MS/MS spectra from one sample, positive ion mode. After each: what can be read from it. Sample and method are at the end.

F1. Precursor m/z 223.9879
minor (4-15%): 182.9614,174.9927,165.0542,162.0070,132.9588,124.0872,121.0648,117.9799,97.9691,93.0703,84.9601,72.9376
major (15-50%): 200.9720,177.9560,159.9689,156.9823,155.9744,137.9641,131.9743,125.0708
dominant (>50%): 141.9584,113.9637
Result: Reads as inorganic or metal-containing ion. Confidence 0.80. RT 188 s.

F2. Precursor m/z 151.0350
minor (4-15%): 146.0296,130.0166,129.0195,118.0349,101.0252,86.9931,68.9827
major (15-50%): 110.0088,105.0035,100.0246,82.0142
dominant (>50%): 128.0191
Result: Probably not a sample metabolite as such: magnesium adduct ion, MgC5H7N2O2+. Confidence 0.79. RT 190 s.

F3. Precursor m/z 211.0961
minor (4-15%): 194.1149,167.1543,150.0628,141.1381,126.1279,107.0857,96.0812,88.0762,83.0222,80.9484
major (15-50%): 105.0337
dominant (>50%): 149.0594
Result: Likely formula C11H14O4 ([M+H]+, ion C11H15O4+). A better scan would help confirm this. Confidence 0.91. RT 190 s.
Possible structures for C11H14O4 [M+H]+ (probability): 2-(2-Hydroxyethoxy)ethyl benzoate, O=C(OCCOCCO)c1ccccc1: 34%; 2-(methoxymethoxy)ethyl benzoate, COCOCCOC(=O)c1ccccc1: 15%; other: 51%
Peaks: 105.0337 C7H5O+; 107.0857 C8H11+; 149.0594 C9H9O2+ (C2H6O2 lost)

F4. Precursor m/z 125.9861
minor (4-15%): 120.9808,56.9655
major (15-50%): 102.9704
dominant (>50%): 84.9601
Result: Probably not a sample metabolite as such: calcium adduct ion, CaC3H4NO2+. Confidence 0.65. RT 192 s.

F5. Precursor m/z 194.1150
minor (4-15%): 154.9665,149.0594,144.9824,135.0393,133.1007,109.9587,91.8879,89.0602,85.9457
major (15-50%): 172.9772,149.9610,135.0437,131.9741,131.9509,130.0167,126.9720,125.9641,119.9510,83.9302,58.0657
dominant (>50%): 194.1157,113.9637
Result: Reads as inorganic or metal-containing ion. A better scan would help confirm this. Confidence 0.78. RT 193 s.

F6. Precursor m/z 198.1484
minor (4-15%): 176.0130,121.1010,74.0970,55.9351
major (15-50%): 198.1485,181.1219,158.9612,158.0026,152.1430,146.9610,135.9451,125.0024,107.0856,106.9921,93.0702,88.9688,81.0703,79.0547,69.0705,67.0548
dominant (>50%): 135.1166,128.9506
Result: Best ion formula, uncertain: C11H20NO2+. Much of the strong signal is not assigned to this ion. RT 193 s.

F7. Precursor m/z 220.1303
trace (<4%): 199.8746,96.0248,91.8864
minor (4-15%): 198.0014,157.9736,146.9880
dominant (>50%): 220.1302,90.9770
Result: Reads as inorganic or metal-containing ion. A better scan would help confirm this. Confidence 0.78. RT 194 s.

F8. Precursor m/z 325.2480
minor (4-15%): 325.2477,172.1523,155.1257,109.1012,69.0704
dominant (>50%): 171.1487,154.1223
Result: Likely formula C18H32N2O3 ([M+H]+, ion C18H33N2O3+). A better scan would help confirm this. Confidence 0.80. RT 195 s.
Peaks: 69.0704 C5H9+; 109.1012 C8H13+; 154.1223 C9H16NO+; 171.1487 C9H19N2O+; 325.2477 C18H33N2O3+ (precursor)

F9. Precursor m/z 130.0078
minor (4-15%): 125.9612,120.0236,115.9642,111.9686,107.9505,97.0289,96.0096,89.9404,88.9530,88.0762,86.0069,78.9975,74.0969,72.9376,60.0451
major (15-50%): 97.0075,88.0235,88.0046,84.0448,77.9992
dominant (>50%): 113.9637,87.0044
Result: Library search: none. Formula: undetermined. RT 196 s.

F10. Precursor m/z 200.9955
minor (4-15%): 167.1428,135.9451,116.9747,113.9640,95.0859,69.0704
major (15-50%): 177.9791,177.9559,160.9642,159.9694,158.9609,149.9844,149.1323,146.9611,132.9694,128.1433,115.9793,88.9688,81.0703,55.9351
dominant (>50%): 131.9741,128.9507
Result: Reads as inorganic or metal-containing ion. Confidence 0.80. RT 197 s.

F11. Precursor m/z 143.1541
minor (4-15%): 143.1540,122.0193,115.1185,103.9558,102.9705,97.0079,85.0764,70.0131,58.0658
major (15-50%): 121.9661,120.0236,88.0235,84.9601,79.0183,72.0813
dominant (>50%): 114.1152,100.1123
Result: Likely formula C8H18N2 ([M+H]+, ion C8H19N2+). Confidence 0.81. RT 201 s.
Peaks: 58.0658 C3H8N+ (C5H11N lost); 72.0813 C4H10N+ (C4H9N lost); 85.0764 C4H9N2+ (C4H10 lost); 100.1123 C6H14N+ (C2H5N lost); 143.1540 C8H19N2+ (precursor)

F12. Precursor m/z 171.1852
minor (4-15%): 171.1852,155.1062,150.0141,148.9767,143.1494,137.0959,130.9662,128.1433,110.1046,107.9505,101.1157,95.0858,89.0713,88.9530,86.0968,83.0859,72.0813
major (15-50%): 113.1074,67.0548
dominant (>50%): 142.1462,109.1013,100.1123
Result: Likely formula C10H22N2 ([M+H]+, ion C10H23N2+). Confidence 0.85. RT 201 s.
Peaks: 67.0548 C5H7+; 72.0813 C4H10N+ (C6H13N lost); 83.0859 C6H11+ (C4H12N2 lost); 86.0968 C5H12N+ (C5H11N lost); 100.1123 C6H14N+ (C4H9N lost); 113.1074 C6H13N2+ (C4H10 lost); 128.1433 C8H18N+ (C2H5N lost); 171.1852 C10H23N2+ (precursor)

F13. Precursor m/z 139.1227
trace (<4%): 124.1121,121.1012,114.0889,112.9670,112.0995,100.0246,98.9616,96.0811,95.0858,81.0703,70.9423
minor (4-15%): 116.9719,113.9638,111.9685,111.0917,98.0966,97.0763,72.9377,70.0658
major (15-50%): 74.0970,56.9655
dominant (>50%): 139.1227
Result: Best ion formula, uncertain: C8H15N2+. The call may need more than this one scan. Confidence 0.73. RT 206 s.
Peaks: 70.0658 C4H8N+ (C4H7N lost); 74.0970 C4H12N+ (C4H3N lost); 81.0703 C6H9+ (C2H6N2 lost); 95.0858 C7H11+ (CH4N2 lost); 96.0811 C6H10N+ (C2H5N lost); 97.0763 C5H9N2+ (C3H6 lost); 98.0966 C6H12N+ (C2H3N lost); 111.0917 C6H11N2+ (C2H4 lost); 139.1227 C8H15N2+ (precursor)

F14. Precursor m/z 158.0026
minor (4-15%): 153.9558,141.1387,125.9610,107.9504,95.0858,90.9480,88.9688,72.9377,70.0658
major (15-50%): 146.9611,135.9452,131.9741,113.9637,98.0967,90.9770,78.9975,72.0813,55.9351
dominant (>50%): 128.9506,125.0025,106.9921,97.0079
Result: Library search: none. Formula: undetermined. RT 207 s.

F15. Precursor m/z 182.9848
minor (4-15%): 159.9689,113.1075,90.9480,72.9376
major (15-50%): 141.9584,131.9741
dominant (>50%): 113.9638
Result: Reads as inorganic or metal-containing ion. Confidence 0.80. RT 209 s.

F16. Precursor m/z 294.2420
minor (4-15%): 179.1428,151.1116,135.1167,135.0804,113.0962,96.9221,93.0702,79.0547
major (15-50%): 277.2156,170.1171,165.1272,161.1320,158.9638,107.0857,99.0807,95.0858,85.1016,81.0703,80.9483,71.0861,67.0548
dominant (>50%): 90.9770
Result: Best ion formula, uncertain: C18H32NO2+. Confidence 0.86. RT 210 s.
Possible structures for C18H28O2 [M+NH4]+ (probability): Bolandiol, CC12CCC3C4CCC(O)C=C4CCC3C1CCC2O: 7%; 19 norandrosterone, CC12CCC3C4CCC(O)CC4CCC3C1CCC2=O: 3%; other: 90%
Peaks: 67.0548 C5H7+; 71.0861 C5H11+; 79.0547 C6H7+; 81.0703 C6H9+; 85.1016 C6H13+; 93.0702 C7H9+; 95.0858 C7H11+; 99.0807 C6H11O+; 107.0857 C8H11+; 113.0962 C7H13O+; 135.0804 C9H11O+; 135.1167 C10H15+; 151.1116 C10H15O+; 161.1320 C12H17+; 165.1272 C11H17O+; 170.1171 C9H16NO2+; 179.1428 C12H19O+; 277.2156 C18H29O2+ (NH3 lost)

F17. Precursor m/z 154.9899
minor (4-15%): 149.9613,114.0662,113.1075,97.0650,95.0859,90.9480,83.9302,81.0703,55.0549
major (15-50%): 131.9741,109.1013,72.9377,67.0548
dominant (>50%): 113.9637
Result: Probably not a sample metabolite as such: iron adduct ion, FeC4H7N2O+. Confidence 0.94. RT 211 s.

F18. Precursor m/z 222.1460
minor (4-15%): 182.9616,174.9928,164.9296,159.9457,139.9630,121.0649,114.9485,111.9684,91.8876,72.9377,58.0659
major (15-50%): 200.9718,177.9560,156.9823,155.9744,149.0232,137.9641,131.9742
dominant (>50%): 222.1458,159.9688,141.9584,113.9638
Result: Reads as inorganic or metal-containing ion. Confidence 0.80. RT 211 s.

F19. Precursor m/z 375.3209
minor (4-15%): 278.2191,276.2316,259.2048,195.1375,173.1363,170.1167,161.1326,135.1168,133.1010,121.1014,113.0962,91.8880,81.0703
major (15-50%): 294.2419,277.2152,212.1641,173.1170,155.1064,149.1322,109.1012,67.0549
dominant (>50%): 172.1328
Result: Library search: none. Formula candidates: C20H43N2O4+ 0.41. RT 212 s.

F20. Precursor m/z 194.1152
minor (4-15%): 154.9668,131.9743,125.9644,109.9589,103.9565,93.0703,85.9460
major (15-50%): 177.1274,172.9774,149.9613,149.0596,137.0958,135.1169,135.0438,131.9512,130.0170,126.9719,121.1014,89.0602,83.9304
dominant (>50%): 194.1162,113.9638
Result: Reads as inorganic or metal-containing ion. A better scan would help confirm this. Confidence 0.78. RT 214 s.

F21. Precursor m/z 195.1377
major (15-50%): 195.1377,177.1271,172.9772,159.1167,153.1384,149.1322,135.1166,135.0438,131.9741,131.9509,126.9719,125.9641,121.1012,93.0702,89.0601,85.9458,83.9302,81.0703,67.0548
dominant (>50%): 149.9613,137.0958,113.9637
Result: Likely formula C12H18O2 ([M+H]+, ion C12H19O2+). Much of the strong signal is not assigned to this ion. RT 216 s.

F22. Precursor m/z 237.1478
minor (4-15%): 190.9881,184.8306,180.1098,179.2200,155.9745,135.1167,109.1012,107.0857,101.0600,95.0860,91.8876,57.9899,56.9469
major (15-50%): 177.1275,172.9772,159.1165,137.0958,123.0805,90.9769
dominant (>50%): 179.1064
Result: Likely formula C14H20O3 ([M+H]+, ion C14H21O3+). Confidence 0.77. RT 218 s.
Possible structures for C14H20O3 [M+H]+ (probability): CC(=O)C=C(C)C12OOC(C=C1C)CC2(C)C: 47%; CC(=O)C=C(C)C12OC1(C)C1OC1CC2(C)C: 12%; 4-[5-(4-oxopentan-2-yl)furan-2-yl]pentan-2-one, CC(=O)CC(C)c1ccc(C(C)CC(C)=O)o1: 10%; other: 31%
Peaks: 95.0860 C7H11+; 101.0600 C5H9O2+; 107.0857 C8H11+; 109.1012 C8H13+; 123.0805 C8H11O+; 135.1167 C10H15+; 137.0958 C9H13O+; 159.1165 C12H15+ (C2H6O3 lost); 177.1275 C12H17O+ (C2H4O2 lost); 179.1064 C11H15O2+ (C3H6O lost)

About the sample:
Mass spectrometer: Q Exactive
Study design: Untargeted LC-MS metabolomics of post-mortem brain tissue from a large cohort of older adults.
Run type: blank
Dataset: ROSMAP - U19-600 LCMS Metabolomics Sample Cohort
